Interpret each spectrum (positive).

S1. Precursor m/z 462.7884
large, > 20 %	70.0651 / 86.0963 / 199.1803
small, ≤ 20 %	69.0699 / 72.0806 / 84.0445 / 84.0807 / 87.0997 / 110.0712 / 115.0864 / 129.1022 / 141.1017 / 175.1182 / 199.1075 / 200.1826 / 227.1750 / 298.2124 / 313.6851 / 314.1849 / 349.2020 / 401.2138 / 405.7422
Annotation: Fragments with one fitting formula: 129.1022 C6H13N2O+, 86.0963 C5H12N+, 84.0807 C5H10N+, 70.0651 C4H8N+, 69.0699 C5H9+. Often a marker: 86.0963 (leucine or isoleucine immonium), 70.0651 (proline immonium); isomers are possible. Eluted at 195 s.

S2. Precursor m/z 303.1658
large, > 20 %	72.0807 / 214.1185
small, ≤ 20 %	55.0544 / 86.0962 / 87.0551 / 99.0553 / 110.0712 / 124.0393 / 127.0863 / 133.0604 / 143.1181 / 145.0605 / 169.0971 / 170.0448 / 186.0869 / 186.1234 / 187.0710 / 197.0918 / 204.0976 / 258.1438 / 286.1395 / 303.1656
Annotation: [M+H]+ of C12H22N4O5; a weak lead is Val-Asn-Ala, CC(NC(=O)C(CC(N)=O)NC(=O)C(N)C(C)C)C(=O)O or something close to it. Eluted at 65 s.
Ranked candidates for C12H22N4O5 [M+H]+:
  Val-Asn-Ala, CC(NC(=O)C(CC(N)=O)NC(=O)C(N)C(C)C)C(=O)O: 0.55
  other: 0.45
Annotated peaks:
  303.1656 C12H23N4O5+ precursor
  286.1395 C12H20N3O5+ (NH3 lost)
  214.1185 C9H16N3O3+ (C3H7NO2 lost)
  204.0976 C7H14N3O4+ (C5H9NO lost)
  197.0918 C9H13N2O3+
  187.0710 C7H11N2O4+
  170.0448 C7H8NO4+
  169.0971 C8H13N2O2+
  145.0605 C5H9N2O3+
  143.1181 C7H15N2O+
  133.0604 C4H9N2O3+
  124.0393 C6H6NO2+
  110.0712 C5H8N3+
  99.0553 C4H7N2O+
  87.0551 C3H7N2O+
  86.0962 C5H12N+
  72.0807 C4H10N+
  55.0544 C4H7+

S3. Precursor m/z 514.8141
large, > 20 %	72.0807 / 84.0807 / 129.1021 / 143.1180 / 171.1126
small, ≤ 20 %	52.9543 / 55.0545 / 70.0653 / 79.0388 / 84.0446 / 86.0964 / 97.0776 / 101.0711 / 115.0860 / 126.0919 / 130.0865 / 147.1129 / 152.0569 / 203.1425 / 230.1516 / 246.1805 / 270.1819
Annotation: Fragments with one fitting formula: 171.1126 C8H15N2O2+, 147.1129 C6H15N2O2+, 143.1180 C7H15N2O+, 130.0865 C6H12NO2+, 129.1021 C6H13N2O+, 115.0860 C5H11N2O+, 101.0711 C4H9N2O+, 86.0964 C5H12N+, 84.0807 C5H10N+, 84.0446 C4H6NO+, 72.0807 C4H10N+, 70.0653 C4H8N+. Often a marker: 84.0807 (lysine or pipecolate immonium), 70.0653 (proline immonium); isomers are possible. Eluted at 183 s.

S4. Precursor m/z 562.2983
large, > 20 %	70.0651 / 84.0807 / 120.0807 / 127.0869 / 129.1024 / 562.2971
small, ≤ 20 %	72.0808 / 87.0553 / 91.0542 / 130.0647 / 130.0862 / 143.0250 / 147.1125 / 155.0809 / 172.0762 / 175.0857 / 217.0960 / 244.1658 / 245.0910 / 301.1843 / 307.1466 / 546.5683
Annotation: Ion C26H40N7O7+, likely [M+H]+ of C26H39N7O7; structure open. Eluted at 184 s.
Ranked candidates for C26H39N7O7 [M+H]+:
  NCCCCC(NC(=O)C1CCCN1C(=O)CNC(=O)C(Cc1ccccc1)NC(=O)C(N)CC(N)=O)C(=O)O (in silico): 0.23
  other: 0.77
Annotated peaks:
  562.2971 C26H40N7O7+ precursor
  301.1843 C11H23N7O3+•
  245.0910 C13H13N2O3+
  244.1658 C11H22N3O3+
  175.0857 C10H11N2O+
  172.0762 C11H10NO+
  155.0809 C7H11N2O2+
  147.1125 C6H15N2O2+
  130.0862 C6H12NO2+
  130.0647 C9H8N+
  129.1024 C6H13N2O+
  127.0869 C6H11N2O+
  120.0807 C8H10N+
  91.0542 C7H7+
  87.0553 C3H7N2O+
  84.0807 C5H10N+
  72.0808 C4H10N+
  70.0651 C4H8N+

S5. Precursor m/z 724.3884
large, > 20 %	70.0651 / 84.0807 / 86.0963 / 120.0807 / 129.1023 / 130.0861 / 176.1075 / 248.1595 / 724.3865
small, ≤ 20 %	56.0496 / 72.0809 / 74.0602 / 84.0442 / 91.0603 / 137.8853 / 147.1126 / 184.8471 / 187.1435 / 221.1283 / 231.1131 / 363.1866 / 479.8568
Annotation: Ion C33H54N7O11+, likely [M+H]+ of C33H53N7O11; structure open. Eluted at 217 s.
Annotated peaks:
  724.3865 C33H54N7O11+ precursor
  248.1595 C10H22N3O4+
  231.1131 C13H15N2O2+
  221.1283 C12H17N2O2+
  187.1435 C9H19N2O2+
  176.1075 C11H14NO+
  147.1126 C6H15N2O2+
  130.0861 C6H12NO2+
  129.1023 C6H13N2O+
  120.0807 C8H10N+
  86.0963 C5H12N+
  84.0807 C5H10N+
  84.0442 C4H6NO+
  74.0602 C3H8NO+
  72.0809 C4H10N+
  70.0651 C4H8N+
  56.0496 C3H6N+

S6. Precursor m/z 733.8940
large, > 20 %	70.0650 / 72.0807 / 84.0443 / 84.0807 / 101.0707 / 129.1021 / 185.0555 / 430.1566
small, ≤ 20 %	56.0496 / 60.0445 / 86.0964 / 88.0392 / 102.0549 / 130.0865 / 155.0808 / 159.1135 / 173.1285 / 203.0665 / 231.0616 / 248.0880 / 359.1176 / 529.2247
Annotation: Fragments with one fitting formula: 173.1285 C8H17N2O2+, 130.0865 C6H12NO2+, 129.1021 C6H13N2O+, 102.0549 C4H8NO2+, 101.0707 C4H9N2O+, 88.0392 C3H6NO2+, 86.0964 C5H12N+, 84.0807 C5H10N+, 84.0443 C4H6NO+, 72.0807 C4H10N+, 70.0650 C4H8N+, 60.0445 C2H6NO+, 56.0496 C3H6N+. Often a marker: 86.0964 (leucine or isoleucine immonium), 84.0807 (lysine or pipecolate immonium), 84.0443 (glutamate or glutamine fragment); isomers are possible. Eluted at 214 s.

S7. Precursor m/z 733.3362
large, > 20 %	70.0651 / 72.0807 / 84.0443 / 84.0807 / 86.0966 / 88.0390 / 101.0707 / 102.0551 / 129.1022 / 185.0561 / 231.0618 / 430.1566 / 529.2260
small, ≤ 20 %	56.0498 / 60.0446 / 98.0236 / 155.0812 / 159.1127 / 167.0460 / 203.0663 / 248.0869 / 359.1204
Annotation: Fragments with one fitting formula: 159.1127 C7H15N2O2+, 155.0812 C7H11N2O2+, 129.1022 C6H13N2O+, 102.0551 C4H8NO2+, 101.0707 C4H9N2O+, 98.0236 C4H4NO2+, 88.0390 C3H6NO2+, 86.0966 C5H12N+, 84.0807 C5H10N+, 84.0443 C4H6NO+, 72.0807 C4H10N+, 70.0651 C4H8N+, 60.0446 C2H6NO+, 56.0498 C3H6N+. Often a marker: 86.0966 (leucine or isoleucine immonium), 84.0807 (lysine or pipecolate immonium), 84.0443 (glutamate or glutamine fragment); isomers are possible. Tentative formulas, best first: C33H53N2O16+ 0.14. Eluted at 214 s.

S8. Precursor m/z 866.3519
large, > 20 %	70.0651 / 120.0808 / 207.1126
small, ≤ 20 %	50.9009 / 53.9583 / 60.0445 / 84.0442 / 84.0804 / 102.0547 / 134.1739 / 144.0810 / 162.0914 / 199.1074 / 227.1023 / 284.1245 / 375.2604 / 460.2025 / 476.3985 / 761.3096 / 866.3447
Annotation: Ion formula probably C36H52N9O16+. Eluted at 209 s.
Ranked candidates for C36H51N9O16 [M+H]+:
  CC(NC(=O)C(CO)NC(=O)CNC(=O)C(CCC(=O)O)NC(=O)C1CCCN1C(=O)C(CC(=O)O)NC(=O)CNC(=O)C(Cc1ccccc1)NC(=O)C(N)CO)C(=O)O (in silico): 0.16
  other: 0.84
Annotated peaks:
  866.3447 C36H52N9O16+ precursor
  761.3096 C33H45N8O13+
  227.1023 C10H15N2O4+
  207.1126 C11H15N2O2+
  199.1074 C9H15N2O3+
  162.0914 C10H12NO+
  144.0810 C10H10N+
  120.0808 C8H10N+
  84.0804 C5H10N+
  84.0442 C4H6NO+
  70.0651 C4H8N+
  60.0445 C2H6NO+

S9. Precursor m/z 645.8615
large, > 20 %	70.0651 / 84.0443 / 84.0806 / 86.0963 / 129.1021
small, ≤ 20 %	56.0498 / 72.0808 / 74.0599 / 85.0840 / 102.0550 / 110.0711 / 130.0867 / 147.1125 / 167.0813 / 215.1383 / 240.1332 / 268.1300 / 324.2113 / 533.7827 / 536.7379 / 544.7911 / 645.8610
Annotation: Fragments with one fitting formula: 167.0813 C8H11N2O2+, 147.1125 C6H15N2O2+, 130.0867 C6H12NO2+, 129.1021 C6H13N2O+, 110.0711 C5H8N3+, 102.0550 C4H8NO2+, 86.0963 C5H12N+, 84.0806 C5H10N+, 84.0443 C4H6NO+, 74.0599 C3H8NO+, 72.0808 C4H10N+, 70.0651 C4H8N+, 56.0498 C3H6N+. Often a marker: 86.0963 (leucine or isoleucine immonium), 84.0806 (lysine or pipecolate immonium), 84.0443 (glutamate or glutamine fragment); isomers are possible. Eluted at 221 s.

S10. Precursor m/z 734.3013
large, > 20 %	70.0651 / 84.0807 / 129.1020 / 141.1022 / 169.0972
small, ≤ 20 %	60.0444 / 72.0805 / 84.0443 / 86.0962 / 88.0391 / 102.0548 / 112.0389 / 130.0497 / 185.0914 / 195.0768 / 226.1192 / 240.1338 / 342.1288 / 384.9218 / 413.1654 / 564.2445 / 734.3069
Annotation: Ion C29H48N7O13S+, likely [M+H]+ of C29H47N7O13S; structure open. A better scan would help confirm this. Eluted at 198 s.
Ranked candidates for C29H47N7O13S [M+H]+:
  CSCCC(NC(=O)C(CC(=O)O)NC(=O)C1CCCN1C(=O)C(CCC(=O)O)NC(=O)C(CCCCN)NC(=O)C(N)CC(=O)O)C(=O)O (in silico): 0.08
  CSCCC(NC(=O)C(CC(=O)O)NC(=O)C1CCCN1C(=O)C(CCC(=O)O)NC(=O)C(CC(=O)O)NC(=O)C(N)CCCCN)C(=O)O (in silico): 0.03
  other: 0.89
Annotated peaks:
  734.3069 C29H48N7O13S+ precursor
  342.1288 C14H20N3O7+
  240.1338 C11H18N3O3+
  226.1192 C10H16N3O3+
  195.0768 C9H11N2O3+
  185.0914 C8H13N2O3+
  169.0972 C8H13N2O2+
  141.1022 C7H13N2O+
  130.0497 C5H8NO3+
  129.1020 C6H13N2O+
  112.0389 C5H6NO2+
  102.0548 C4H8NO2+
  86.0962 C5H12N+
  84.0807 C5H10N+
  84.0443 C4H6NO+
  70.0651 C4H8N+
  60.0444 C2H6NO+

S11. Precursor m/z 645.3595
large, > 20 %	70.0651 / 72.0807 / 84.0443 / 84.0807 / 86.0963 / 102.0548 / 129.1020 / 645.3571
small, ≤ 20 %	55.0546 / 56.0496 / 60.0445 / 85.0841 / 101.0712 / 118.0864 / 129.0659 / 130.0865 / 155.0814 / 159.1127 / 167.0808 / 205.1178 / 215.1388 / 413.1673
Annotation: Fragments with one fitting formula: 159.1127 C7H15N2O2+, 155.0814 C7H11N2O2+, 130.0865 C6H12NO2+, 129.1020 C6H13N2O+, 129.0659 C5H9N2O2+, 118.0864 C5H12NO2+, 102.0548 C4H8NO2+, 101.0712 C4H9N2O+, 86.0963 C5H12N+, 84.0807 C5H10N+, 84.0443 C4H6NO+, 72.0807 C4H10N+, 70.0651 C4H8N+, 60.0445 C2H6NO+, 56.0496 C3H6N+, 55.0546 C4H7+. Often a marker: 86.0963 (leucine or isoleucine immonium), 84.0807 (lysine or pipecolate immonium), 84.0443 (glutamate or glutamine fragment); isomers are possible. Tentative formulas, best first: C32H49N6O8+ 0.13. Eluted at 221 s.

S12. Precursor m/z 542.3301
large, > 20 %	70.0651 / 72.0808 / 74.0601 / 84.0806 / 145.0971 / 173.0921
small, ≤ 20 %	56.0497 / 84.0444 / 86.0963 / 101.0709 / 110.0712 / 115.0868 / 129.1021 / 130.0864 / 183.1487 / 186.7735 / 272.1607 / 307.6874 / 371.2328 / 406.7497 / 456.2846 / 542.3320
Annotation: Fragments with one fitting formula: 173.0921 C7H13N2O3+, 145.0971 C6H13N2O2+, 130.0864 C6H12NO2+, 129.1021 C6H13N2O+, 115.0868 C5H11N2O+, 110.0712 C5H8N3+, 101.0709 C4H9N2O+, 86.0963 C5H12N+, 84.0806 C5H10N+, 84.0444 C4H6NO+, 74.0601 C3H8NO+, 72.0808 C4H10N+, 70.0651 C4H8N+, 56.0497 C3H6N+. Often a marker: 86.0963 (leucine or isoleucine immonium), 84.0806 (lysine or pipecolate immonium), 70.0651 (proline immonium); isomers are possible. Eluted at 208 s.

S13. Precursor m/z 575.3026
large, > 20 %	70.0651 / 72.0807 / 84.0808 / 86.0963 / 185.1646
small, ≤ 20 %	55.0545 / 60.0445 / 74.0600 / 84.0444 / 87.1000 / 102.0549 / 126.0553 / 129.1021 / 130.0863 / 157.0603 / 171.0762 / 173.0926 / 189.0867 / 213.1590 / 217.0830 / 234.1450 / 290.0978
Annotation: Ion formula probably C24H43N6O10+. Another ion of the same compound would help confirm this. Eluted at 202 s.
Annotated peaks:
  290.0978 C10H16N3O7+
  234.1450 C9H20N3O4+
  217.0830 C9H9N6O+
  213.1590 C11H21N2O2+
  189.0867 C7H13N2O4+
  185.1646 C10H21N2O+
  173.0926 C7H13N2O3+
  171.0762 C7H11N2O3+
  157.0603 C6H9N2O3+
  130.0863 C6H12NO2+
  129.1021 C6H13N2O+
  126.0553 C6H8NO2+
  102.0549 C4H8NO2+
  86.0963 C5H12N+
  84.0808 C5H10N+
  84.0444 C4H6NO+
  74.0600 C3H8NO+
  72.0807 C4H10N+
  70.0651 C4H8N+
  60.0445 C2H6NO+
  55.0545 C4H7+

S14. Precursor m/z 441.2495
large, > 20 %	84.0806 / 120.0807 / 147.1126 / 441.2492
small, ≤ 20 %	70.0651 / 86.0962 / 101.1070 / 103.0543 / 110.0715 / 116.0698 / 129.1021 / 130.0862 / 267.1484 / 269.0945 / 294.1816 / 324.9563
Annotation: [M+H]+ of C24H32N4O4; probably phenylalanylphenylalanyllysine, NCCCCC(NC(=O)C(Cc1ccccc1)NC(=O)C(N)Cc1ccccc1)C(=O)O or a near isomer. Eluted at 202 s.
Ranked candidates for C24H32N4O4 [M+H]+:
  phenylalanylphenylalanyllysine, NCCCCC(NC(=O)C(Cc1ccccc1)NC(=O)C(N)Cc1ccccc1)C(=O)O: 0.76
  other: 0.24
Annotated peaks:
  441.2492 C24H33N4O4+ precursor
  294.1816 C15H24N3O3+
  267.1484 C17H19N2O+
  147.1126 C6H15N2O2+
  130.0862 C6H12NO2+
  129.1021 C6H13N2O+
  120.0807 C8H10N+
  84.0806 C5H10N+
  70.0651 C4H8N+

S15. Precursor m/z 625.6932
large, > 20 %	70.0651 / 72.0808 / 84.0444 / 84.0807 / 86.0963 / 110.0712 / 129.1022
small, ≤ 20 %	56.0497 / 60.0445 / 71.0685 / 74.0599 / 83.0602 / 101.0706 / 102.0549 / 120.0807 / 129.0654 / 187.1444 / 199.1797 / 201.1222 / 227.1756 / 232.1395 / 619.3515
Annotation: Fragments with one fitting formula: 129.1022 C6H13N2O+, 120.0807 C8H10N+, 110.0712 C5H8N3+, 102.0549 C4H8NO2+, 101.0706 C4H9N2O+, 86.0963 C5H12N+, 84.0807 C5H10N+, 84.0444 C4H6NO+, 83.0602 C4H7N2+, 74.0599 C3H8NO+, 72.0808 C4H10N+, 70.0651 C4H8N+, 60.0445 C2H6NO+, 56.0497 C3H6N+. Often a marker: 110.0712 (histidine immonium), 86.0963 (leucine or isoleucine immonium), 84.0807 (lysine or pipecolate immonium); isomers are possible. Eluted at 229 s.

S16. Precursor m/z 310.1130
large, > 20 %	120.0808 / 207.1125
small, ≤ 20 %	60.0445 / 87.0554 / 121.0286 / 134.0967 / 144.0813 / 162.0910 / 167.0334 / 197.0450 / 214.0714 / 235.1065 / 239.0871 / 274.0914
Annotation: Tentatively N-acetylneuraminate, CC(=O)NC1C(O)CC(O)(C(=O)O)OC1C(O)C(O)CO (C11H19NO9, [M+H]+). A better scan would help confirm this. Eluted at 154 s.
Ranked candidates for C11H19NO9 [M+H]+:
  N-acetylneuraminate, CC(=O)NC1C(O)CC(O)(C(=O)O)OC1C(O)C(O)CO: 0.62
  Aceneuramic acid, CC(=O)NC(C(O)CC(=O)C(=O)O)C(O)C(O)C(O)CO: 0.06
  other: 0.32
Annotated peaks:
  274.0914 C11H16NO7+ (2 H2O lost)
  214.0714 C9H12NO5+ (C2H8O4 lost)
  197.0450 C9H9O5+
  167.0334 C8H7O4+
  162.0910 C10H12NO+
  144.0813 C10H10N+
  121.0286 C7H5O2+
  120.0808 C8H10N+
  60.0445 C2H6NO+

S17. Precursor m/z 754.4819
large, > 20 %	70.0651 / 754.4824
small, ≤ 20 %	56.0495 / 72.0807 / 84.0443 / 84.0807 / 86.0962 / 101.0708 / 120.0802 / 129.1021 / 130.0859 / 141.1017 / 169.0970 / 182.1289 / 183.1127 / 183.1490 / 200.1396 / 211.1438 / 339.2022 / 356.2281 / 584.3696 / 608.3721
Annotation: Ion C35H64N9O9+, likely [M+H]+ of C35H63N9O9; structure open. Class: Polypeptides. Eluted at 219 s.
Annotated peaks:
  754.4824 C35H64N9O9+ precursor
  608.3721 C24H50N9O9+
  211.1438 C11H19N2O2+
  200.1396 C9H18N3O2+
  183.1490 C10H19N2O+
  183.1127 C9H15N2O2+
  182.1289 C9H16N3O+
  141.1017 C7H13N2O+
  130.0859 C6H12NO2+
  129.1021 C6H13N2O+
  120.0802 C8H10N+
  101.0708 C4H9N2O+
  86.0962 C5H12N+
  84.0807 C5H10N+
  84.0443 C4H6NO+
  72.0807 C4H10N+
  70.0651 C4H8N+

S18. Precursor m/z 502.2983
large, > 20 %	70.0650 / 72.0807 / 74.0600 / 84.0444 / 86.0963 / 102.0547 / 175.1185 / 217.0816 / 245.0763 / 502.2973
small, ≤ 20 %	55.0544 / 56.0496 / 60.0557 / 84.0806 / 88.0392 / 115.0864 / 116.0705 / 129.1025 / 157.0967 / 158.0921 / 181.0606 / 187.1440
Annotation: Ion C21H40N7O7+, likely [M+H]+ of C21H39N7O7; structure open. Class: Carboxylic acids and derivatives. Eluted at 205 s.
Annotated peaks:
  502.2973 C21H40N7O7+ precursor
  245.0763 C9H13N2O6+
  217.0816 C8H13N2O5+
  187.1440 C9H19N2O2+
  181.0606 C8H9N2O3+
  175.1185 C6H15N4O2+
  158.0921 C6H12N3O2+
  157.0967 C7H13N2O2+
  129.1025 C6H13N2O+
  116.0705 C5H10NO2+
  115.0864 C5H11N2O+
  102.0547 C4H8NO2+
  88.0392 C3H6NO2+
  86.0963 C5H12N+
  84.0806 C5H10N+
  84.0444 C4H6NO+
  74.0600 C3H8NO+
  72.0807 C4H10N+
  70.0650 C4H8N+
  56.0496 C3H6N+
  55.0544 C4H7+

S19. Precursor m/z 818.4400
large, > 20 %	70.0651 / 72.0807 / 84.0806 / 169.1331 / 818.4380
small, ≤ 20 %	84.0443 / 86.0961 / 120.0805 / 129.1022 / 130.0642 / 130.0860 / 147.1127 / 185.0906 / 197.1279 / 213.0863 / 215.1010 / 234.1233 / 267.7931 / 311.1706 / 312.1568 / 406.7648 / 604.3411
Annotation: [M+H]+ of C38H59N9O11; a weak lead is CC(C)C(N)C(=O)NC(CC(=O)O)C(=O)N1CCCC1C(=O)NC(C(=O)NC(CC(N)=O)C(=O)NC(Cc1ccccc1)C(=O)NC(CCCCN)C(=O)O)C(C)C or something close to it. Eluted at 223 s.
Ranked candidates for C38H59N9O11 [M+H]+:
  CC(C)C(N)C(=O)NC(CC(=O)O)C(=O)N1CCCC1C(=O)NC(C(=O)NC(CC(N)=O)C(=O)NC(Cc1ccccc1)C(=O)NC(CCCCN)C(=O)O)C(C)C: 0.60
  other: 0.40
Annotated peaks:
  818.4380 C38H60N9O11+ precursor
  312.1568 C15H18N7O+
  234.1233 C12H16N3O2+
  213.0863 C9H13N2O4+
  197.1279 C10H17N2O2+
  169.1331 C9H17N2O+
  147.1127 C6H15N2O2+
  130.0860 C6H12NO2+
  130.0642 C9H8N+
  129.1022 C6H13N2O+
  120.0805 C8H10N+
  86.0961 C5H12N+
  84.0806 C5H10N+
  84.0443 C4H6NO+
  72.0807 C4H10N+
  70.0651 C4H8N+

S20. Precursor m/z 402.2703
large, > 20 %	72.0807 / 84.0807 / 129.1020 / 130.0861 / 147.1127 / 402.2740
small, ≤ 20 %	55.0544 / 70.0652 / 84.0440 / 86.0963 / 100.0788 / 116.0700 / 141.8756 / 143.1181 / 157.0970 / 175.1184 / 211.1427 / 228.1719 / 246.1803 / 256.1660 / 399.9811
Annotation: Fragments with one fitting formula: 157.0970 C7H13N2O2+, 147.1127 C6H15N2O2+, 143.1181 C7H15N2O+, 130.0861 C6H12NO2+, 129.1020 C6H13N2O+, 86.0963 C5H12N+, 84.0807 C5H10N+, 72.0807 C4H10N+, 70.0652 C4H8N+, 55.0544 C4H7+. Often a marker: 86.0963 (leucine or isoleucine immonium), 84.0807 (lysine or pipecolate immonium); isomers are possible. Tentative formulas, best first: C18H36N5O5+ 0.18. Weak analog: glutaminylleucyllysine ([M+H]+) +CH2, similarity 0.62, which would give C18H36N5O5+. Eluted at 66 s.

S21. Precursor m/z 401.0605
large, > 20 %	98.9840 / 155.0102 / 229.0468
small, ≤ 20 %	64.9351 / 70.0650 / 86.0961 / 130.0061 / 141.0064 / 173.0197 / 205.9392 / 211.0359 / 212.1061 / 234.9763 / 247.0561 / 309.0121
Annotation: Tentatively bis(glycerophospho)glycerol, O=P(O)(OCC(O)CO)OCC(O)COP(=O)(O)OCC(O)CO (C9H22O13P2, [M+H]+). Eluted at 104 s.
Ranked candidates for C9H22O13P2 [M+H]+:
  bis(glycerophospho)glycerol, O=P(O)(OCC(O)CO)OCC(O)COP(=O)(O)OCC(O)CO: 0.61
  O=P(O)(OCC(O)CO)OP(=O)(OCC(O)CO)OCC(O)CO: 0.08
  other: 0.31
Annotated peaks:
  309.0121 C6H15O10P2+ (C3H8O3 lost)
  234.9763 C3H9O8P2+
  229.0468 C6H14O7P+
  211.0359 C6H12O6P+
  155.0102 C3H8O5P+
  98.9840 H4O4P+

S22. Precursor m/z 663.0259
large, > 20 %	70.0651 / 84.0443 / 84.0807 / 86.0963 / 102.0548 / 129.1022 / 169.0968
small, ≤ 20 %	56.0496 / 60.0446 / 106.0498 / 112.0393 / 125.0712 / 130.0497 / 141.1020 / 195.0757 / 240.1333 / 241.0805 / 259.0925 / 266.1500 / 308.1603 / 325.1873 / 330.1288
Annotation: Fragments with one fitting formula: 169.0968 C8H13N2O2+, 141.1020 C7H13N2O+, 130.0497 C5H8NO3+, 129.1022 C6H13N2O+, 125.0712 C6H9N2O+, 112.0393 C5H6NO2+, 106.0498 C3H8NO3+, 102.0548 C4H8NO2+, 86.0963 C5H12N+, 84.0807 C5H10N+, 84.0443 C4H6NO+, 70.0651 C4H8N+, 60.0446 C2H6NO+, 56.0496 C3H6N+. Often a marker: 86.0963 (leucine or isoleucine immonium), 84.0807 (lysine or pipecolate immonium), 84.0443 (glutamate or glutamine fragment); isomers are possible. Eluted at 203 s.

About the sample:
Sample origin: Mus musculus
Acquired on: Q Exactive
Preparation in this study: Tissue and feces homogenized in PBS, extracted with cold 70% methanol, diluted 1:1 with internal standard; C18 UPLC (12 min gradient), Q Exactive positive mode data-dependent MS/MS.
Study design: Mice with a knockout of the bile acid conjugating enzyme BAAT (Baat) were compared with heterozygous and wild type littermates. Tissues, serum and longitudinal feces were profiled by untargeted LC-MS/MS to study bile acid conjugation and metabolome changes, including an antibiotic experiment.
Extract: 70% methanol
Material: ileum
Genotype: wild type
Project: BAAT knockout mouse metabolome
